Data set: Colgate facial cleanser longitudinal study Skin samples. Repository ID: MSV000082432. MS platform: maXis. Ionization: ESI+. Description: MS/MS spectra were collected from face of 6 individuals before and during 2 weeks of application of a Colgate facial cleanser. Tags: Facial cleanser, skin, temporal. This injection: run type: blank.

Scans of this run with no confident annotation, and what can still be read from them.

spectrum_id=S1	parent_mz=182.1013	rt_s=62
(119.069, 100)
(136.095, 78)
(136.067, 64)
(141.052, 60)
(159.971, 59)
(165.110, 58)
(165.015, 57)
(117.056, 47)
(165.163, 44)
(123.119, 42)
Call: Precursor loses CH2O2 to 136.095.

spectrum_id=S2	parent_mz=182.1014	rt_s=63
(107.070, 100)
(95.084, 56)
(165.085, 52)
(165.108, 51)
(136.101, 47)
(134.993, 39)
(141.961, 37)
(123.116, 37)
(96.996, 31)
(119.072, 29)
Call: Best ion formula, uncertain: C6H16NO5+. Another ion of the same compound would help confirm this. Some main peaks are unassigned, so the spectrum may be mixed.

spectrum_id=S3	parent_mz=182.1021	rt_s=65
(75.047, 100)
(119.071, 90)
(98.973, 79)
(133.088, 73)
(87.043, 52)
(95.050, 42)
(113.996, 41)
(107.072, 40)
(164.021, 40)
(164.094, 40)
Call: No confident match or formula.

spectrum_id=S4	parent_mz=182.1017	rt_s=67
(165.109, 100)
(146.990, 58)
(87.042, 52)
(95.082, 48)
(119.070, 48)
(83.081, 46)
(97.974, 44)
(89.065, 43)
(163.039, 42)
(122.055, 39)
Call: Best ion formula, uncertain: C6H16NO5+. Another ion of the same compound would help confirm this. Some main peaks are unassigned, so the spectrum may be mixed.

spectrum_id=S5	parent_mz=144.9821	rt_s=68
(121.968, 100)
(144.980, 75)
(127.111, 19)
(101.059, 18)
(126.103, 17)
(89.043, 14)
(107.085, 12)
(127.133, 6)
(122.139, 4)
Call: Best ion formula, uncertain: C2H7ClO3P+. This scan alone may not settle the call. Some main peaks are unassigned, so the spectrum may be mixed.

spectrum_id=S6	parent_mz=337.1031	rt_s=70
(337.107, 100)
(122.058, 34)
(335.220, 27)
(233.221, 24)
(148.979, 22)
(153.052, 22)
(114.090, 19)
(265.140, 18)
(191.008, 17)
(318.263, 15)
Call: Best ion formula, uncertain: C18H18NaO5+. Another ion of the same compound would help confirm this.

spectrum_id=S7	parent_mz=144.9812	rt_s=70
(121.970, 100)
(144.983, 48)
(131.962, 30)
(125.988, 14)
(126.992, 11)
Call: Best ion formula, uncertain: C2H7ClO3P+. Some main peaks are unassigned, so the spectrum may be mixed.

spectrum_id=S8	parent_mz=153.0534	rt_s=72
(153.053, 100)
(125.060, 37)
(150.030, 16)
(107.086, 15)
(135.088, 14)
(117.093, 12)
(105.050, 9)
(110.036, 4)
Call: Composition C8H9O3+; not identified further. This scan alone may not settle the call.

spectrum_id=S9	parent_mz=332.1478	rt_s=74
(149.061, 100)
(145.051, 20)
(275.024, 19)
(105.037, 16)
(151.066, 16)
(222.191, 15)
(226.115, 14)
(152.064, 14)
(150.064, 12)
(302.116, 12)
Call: Best ion formula, uncertain: C18H22NO5+. This scan alone may not settle the call.

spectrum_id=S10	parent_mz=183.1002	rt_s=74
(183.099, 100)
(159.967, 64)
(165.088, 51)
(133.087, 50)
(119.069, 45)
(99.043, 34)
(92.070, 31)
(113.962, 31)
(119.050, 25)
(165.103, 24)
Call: Unassigned.

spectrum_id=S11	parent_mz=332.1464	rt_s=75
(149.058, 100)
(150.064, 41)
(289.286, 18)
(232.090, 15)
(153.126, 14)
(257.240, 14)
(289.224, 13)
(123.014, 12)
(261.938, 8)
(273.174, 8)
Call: Best ion formula, uncertain: C18H22NO5+. This scan alone may not settle the call. Some main peaks are unassigned, so the spectrum may be mixed.

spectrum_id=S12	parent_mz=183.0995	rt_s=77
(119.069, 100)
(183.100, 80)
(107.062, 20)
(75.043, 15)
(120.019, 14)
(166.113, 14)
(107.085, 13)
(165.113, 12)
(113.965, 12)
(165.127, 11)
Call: Small ions: 119.069 C5H11O3+, 75.043 C3H7O2+.

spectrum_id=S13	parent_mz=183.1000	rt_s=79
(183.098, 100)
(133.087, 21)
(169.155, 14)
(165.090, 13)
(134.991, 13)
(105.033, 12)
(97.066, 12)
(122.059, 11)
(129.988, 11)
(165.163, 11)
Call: Best ion formula, uncertain: C6H11N6O+. This scan alone may not settle the call.

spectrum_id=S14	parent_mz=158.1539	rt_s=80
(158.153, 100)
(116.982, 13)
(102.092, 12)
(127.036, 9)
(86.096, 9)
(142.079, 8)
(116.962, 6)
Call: Best ion formula, uncertain: C9H20NO+.

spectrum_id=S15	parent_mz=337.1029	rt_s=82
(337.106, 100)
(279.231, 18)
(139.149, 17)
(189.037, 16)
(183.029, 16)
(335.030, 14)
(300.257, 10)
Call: Best ion formula, uncertain: C18H18NaO5+. Another ion of the same compound would help confirm this.
